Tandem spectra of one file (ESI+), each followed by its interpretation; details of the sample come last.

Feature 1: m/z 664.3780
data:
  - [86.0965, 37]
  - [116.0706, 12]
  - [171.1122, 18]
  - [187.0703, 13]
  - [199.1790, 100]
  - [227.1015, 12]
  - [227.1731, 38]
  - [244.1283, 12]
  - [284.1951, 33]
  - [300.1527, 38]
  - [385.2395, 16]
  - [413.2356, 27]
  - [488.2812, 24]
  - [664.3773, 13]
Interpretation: By mass alone: 116.0706 C5H10NO2+, 86.0965 C5H12N+. Commonly read as 86.0965 (leucine or isoleucine immonium), though other structures fit. No formula scored well. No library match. Observed at 218 s.

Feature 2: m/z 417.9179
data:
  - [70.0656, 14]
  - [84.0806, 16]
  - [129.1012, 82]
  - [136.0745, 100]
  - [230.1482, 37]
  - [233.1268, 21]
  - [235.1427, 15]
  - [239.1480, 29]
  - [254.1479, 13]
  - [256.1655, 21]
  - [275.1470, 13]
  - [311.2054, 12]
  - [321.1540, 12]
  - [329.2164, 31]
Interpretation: By mass alone: 84.0806 C5H10N+, 70.0656 C4H8N+. Commonly read as 84.0806 (lysine or pipecolate immonium), though other structures fit. No formula scored well. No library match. Observed at 217 s.

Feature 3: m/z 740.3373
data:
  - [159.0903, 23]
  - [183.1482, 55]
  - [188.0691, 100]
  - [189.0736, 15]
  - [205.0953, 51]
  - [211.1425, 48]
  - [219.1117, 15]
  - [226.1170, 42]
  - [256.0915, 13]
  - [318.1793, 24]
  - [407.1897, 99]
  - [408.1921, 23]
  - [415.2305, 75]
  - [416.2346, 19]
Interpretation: No formula scored well. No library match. Observed at 217 s.

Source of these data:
Organism or sample type: Mus musculus
Acquired on: impact
Study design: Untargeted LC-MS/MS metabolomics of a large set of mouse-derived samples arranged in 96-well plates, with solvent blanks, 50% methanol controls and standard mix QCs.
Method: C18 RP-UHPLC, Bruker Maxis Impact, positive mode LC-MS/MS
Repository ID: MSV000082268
